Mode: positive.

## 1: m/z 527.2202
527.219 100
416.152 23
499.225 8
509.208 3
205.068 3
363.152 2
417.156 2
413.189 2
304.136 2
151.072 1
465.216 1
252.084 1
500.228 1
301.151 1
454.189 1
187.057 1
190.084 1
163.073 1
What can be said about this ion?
Best ion formula, uncertain: C22H36N2NaO11+. Retention 3.7 min.
Annotated peaks: m/z 151.072 C7H12NaO2+; m/z 187.057 C6H12NaO5+; m/z 190.084 C9H13NNaO2+; m/z 205.068 C6H14NaO6+; m/z 252.084 C10H15NNaO5+; m/z 301.151 C15H22N2NaO3+; m/z 304.136 C11H23NNaO7+; m/z 363.152 C16H24N2NaO6+ (loss of C6H12O5); m/z 413.189 C17H30N2NaO8+ (loss of C5H6O3); m/z 416.152 C16H27NNaO10+ (loss of C6H9NO); m/z 499.225 C21H36N2NaO10+ (loss of CO); m/z 509.208 C22H34N2NaO10+ (loss of H2O); m/z 527.219 C22H36N2NaO11+ precursor

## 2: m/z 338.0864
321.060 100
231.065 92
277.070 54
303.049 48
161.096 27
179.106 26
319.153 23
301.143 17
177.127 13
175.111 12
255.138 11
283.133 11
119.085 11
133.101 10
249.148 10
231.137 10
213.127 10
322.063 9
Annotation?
[M+NH4]+ of C15H12O8; a weak lead is alternarian acid, COc1cc(O)c(C(=O)O)c(-c2c(C)cc(C(=O)O)oc2=O)c1 or something close to it. Retention 3.8 min.
Structure candidates for C15H12O8 [M+NH4]+, most likely first: alternarian acid, COc1cc(O)c(C(=O)O)c(-c2c(C)cc(C(=O)O)oc2=O)c1, p=20%; COc1cc(O)cc(-c2c(C)cc(C(=O)O)oc2=O)c1C(=O)O, p=6%; COc1cc(O)c(C(=O)O)c(-c2c(C)cc(=O)oc2C(=O)O)c1, p=4%; other, p=70%
Annotated peaks: m/z 119.085 C9H11+; m/z 133.101 C10H13+; m/z 161.096 C11H13O+ (loss of C4H3NO7); m/z 175.111 C12H15O+ (loss of C3HNO7); m/z 231.065 C13H11O4+ (loss of C2H5NO4); m/z 277.070 C14H13O6+ (loss of CH3NO2); m/z 303.049 C15H11O7+ (loss of H2O + NH3); m/z 321.060 C15H13O8+ (loss of NH3)

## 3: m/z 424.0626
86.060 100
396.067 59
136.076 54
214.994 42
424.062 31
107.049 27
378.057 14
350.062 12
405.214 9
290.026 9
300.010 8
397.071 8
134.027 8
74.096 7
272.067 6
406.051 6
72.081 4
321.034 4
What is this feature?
Ion C17H18N3O6S2+, likely [M+H]+ of C17H17N3O6S2; structure open. Retention 3.8 min.
Annotated peaks: m/z 86.060 C4H8NO+; m/z 107.049 C7H7O+; m/z 134.027 C4H8NO2S+; m/z 136.076 C8H10NO+; m/z 290.026 C9H12N3O4S2+ (loss of C8H6O2); m/z 300.010 C10H10N3O4S2+ (loss of C7H8O2); m/z 350.062 C15H16N3O3S2+ (loss of C2H2O3); m/z 378.057 C16H16N3O4S2+ (loss of CH2O2); m/z 396.067 C16H18N3O5S2+ (loss of CO); m/z 406.051 C17H16N3O5S2+ (loss of H2O); m/z 424.062 C17H18N3O6S2+ precursor

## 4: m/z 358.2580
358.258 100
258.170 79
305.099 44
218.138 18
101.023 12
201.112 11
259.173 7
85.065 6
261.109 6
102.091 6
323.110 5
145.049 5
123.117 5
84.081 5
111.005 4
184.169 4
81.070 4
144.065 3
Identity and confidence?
Best ion formula, uncertain: C19H36NO5+. Retention 3.8 min.
Structure candidates for C19H35NO5 [M+H]+, most likely first: CCC(CC)(C(=O)OC)C(=O)OCCN1C(C)(C)CC(O)CC1(C)C, p=11%; CCCCOC(=O)CCC(=O)OCCN1C(C)(C)CC(O)CC1(C)C (in silico), p=8%; other, p=81%
Annotated peaks: m/z 81.070 C6H9+; m/z 84.081 C5H10N+; m/z 85.065 C5H9O+; m/z 101.023 C4H5O3+; m/z 102.091 C5H12NO+; m/z 123.117 C9H15+; m/z 144.065 C6H10NO3+; m/z 145.049 C6H9O4+; m/z 184.169 C11H22NO+ (loss of C8H14O4); m/z 201.112 C10H17O4+ (loss of C9H19NO); m/z 218.138 C10H20NO4+ (loss of C9H16O); m/z 258.170 C13H24NO4+ (loss of C6H12O); m/z 358.258 C19H36NO5+ precursor

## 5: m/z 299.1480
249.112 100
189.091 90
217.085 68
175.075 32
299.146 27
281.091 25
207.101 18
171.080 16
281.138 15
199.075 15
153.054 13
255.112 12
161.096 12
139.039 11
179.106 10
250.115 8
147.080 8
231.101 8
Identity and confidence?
Best ion formula, uncertain: C15H23O6+. This ion alone may not settle the call. Retention 3.8 min.
Annotated peaks: m/z 139.039 C7H7O3+ (loss of C8H16O3); m/z 147.080 C10H11O+ (loss of C5H12O5); m/z 153.054 C8H9O3+ (loss of C7H14O3); m/z 161.096 C11H13O+ (loss of C4H10O5); m/z 171.080 C12H11O+ (loss of C3H12O5); m/z 179.106 C11H15O2+ (loss of C4H8O4); m/z 189.091 C12H13O2+ (loss of C3H10O4); m/z 199.075 C13H11O2+ (loss of C2H12O4); m/z 207.101 C12H15O3+ (loss of C3H8O3); m/z 217.085 C13H13O3+ (loss of C2H10O3); m/z 231.101 C14H15O3+ (loss of CH8O3); m/z 249.112 C14H17O4+ (loss of CH6O2); m/z 281.138 C15H21O5+ (loss of H2O); m/z 299.146 C15H23O6+ precursor

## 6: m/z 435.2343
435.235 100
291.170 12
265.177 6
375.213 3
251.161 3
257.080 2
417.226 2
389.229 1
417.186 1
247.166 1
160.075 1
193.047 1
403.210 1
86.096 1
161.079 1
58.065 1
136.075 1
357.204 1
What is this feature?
Best ion formula, uncertain: C22H36NaO7+. This scan alone may not settle the call. Retention 3.8 min.

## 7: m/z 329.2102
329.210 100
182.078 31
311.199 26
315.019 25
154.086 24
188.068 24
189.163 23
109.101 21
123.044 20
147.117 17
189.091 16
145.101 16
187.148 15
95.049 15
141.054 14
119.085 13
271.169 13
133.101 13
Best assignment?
Ion formula C21H29O3+; adduct and structure open. Retention 3.8 min.
Structure candidates for C21H28O3 [M+H]+, most likely first: CC(C)=CC=CC(C)C1=CCC2(C)OC3=C(CC12)C(=O)C(O)CC3 (in silico), p=6%; CC(C)=CC=CC(C)C1=CCC2(C)OC3=C(CC12)C(=O)CCC3O (in silico), p=4%; other, p=90%
Annotated peaks: m/z 95.049 C6H7O+; m/z 109.101 C8H13+; m/z 119.085 C9H11+; m/z 123.044 C7H7O2+; m/z 133.101 C10H13+ (loss of C11H16O3); m/z 141.054 C7H9O3+ (loss of C14H20); m/z 145.101 C11H13+ (loss of C10H16O3); m/z 147.117 C11H15+ (loss of C10H14O3); m/z 187.148 C14H19+ (loss of C7H10O3); m/z 189.091 C12H13O2+ (loss of C9H16O); m/z 189.163 C14H21+ (loss of C7H8O3); m/z 271.169 C18H23O2+ (loss of C3H6O); m/z 311.199 C21H27O2+ (loss of H2O); m/z 329.210 C21H29O3+ precursor

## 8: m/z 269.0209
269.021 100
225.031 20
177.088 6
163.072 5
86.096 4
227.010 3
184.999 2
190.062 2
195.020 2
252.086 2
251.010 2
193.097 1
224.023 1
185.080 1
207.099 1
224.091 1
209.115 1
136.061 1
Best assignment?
Mass differences fit C2H2O to 227.010, CO2 to 225.031. Retention 3.8 min.

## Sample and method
Species: Alternaria
Instrument: Q Exactive
Preparation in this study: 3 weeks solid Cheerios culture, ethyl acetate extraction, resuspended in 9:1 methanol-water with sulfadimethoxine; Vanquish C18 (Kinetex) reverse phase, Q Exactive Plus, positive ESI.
Extract: ethyl acetate
Method: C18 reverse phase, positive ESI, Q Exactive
Material: fungal culture extract
Time: 3 weeks
Title: Chemical and Genetic Fungal Diversity
MassIVE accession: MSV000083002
